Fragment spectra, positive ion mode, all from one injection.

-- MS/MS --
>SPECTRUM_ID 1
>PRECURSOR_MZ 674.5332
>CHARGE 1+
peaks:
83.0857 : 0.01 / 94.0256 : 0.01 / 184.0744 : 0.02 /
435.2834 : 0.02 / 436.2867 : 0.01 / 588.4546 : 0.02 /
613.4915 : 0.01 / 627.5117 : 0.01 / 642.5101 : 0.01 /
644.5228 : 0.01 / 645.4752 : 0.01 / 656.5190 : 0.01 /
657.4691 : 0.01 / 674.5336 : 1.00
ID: Mass differences fit H2O to 656.5190, CH2O to 644.5228. Fragments with one fitting formula: 83.0857 C6H11+. No formula scored well. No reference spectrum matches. RT 10.3 min.

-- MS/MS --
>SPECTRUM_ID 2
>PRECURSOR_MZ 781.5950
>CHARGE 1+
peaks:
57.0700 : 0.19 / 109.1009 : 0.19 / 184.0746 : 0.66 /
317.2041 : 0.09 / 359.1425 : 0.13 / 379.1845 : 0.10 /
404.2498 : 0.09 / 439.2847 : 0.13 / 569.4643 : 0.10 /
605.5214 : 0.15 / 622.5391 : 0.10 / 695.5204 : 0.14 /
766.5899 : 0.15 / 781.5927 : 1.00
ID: Fragments with one fitting formula: 109.1009 C8H13+, 57.0700 C4H9+. No formula scored well. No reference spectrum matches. RT 10.3 min.

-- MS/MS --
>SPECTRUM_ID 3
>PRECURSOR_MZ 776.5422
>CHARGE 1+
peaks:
57.0696 : 0.69 (C4H9+) / 60.0800 : 0.21 (C3H10N+) / 67.0539 : 0.31 (C5H7+) /
86.0964 : 0.54 (C5H12N+) / 93.0692 : 0.18 (C7H9+) / 95.0095 : 0.25 /
95.0834 : 0.16 / 96.0877 : 0.31 / 129.0689 : 0.19 (C10H9+) /
139.1111 : 0.19 (C9H15O+) / 146.9819 : 0.88 / 147.9839 : 0.20 /
162.1366 : 0.19 / 184.0720 : 1.00
ID: A weak lead: PS 35:1, C41H78NO10P, [M+H]+. RT 10.3 min.

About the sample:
Source: Tunicata
Acquired on: 6545 Q-TOF LC/MS
Preparation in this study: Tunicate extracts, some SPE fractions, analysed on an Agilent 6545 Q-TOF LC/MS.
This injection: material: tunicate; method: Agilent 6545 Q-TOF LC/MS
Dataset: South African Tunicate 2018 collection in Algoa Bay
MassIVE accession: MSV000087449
